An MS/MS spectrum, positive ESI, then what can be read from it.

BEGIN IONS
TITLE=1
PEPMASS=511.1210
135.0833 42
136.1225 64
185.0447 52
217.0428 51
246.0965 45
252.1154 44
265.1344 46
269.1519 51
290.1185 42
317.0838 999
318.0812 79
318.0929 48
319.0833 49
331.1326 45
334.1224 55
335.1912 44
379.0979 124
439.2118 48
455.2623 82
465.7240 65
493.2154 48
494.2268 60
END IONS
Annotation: Ion formula probably C24H24NaO11+. Observed at 2.9 min.

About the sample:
Run type: blank
Project: CoverCrop RootExudates LCMS/MS DDA
Tags: cover crops
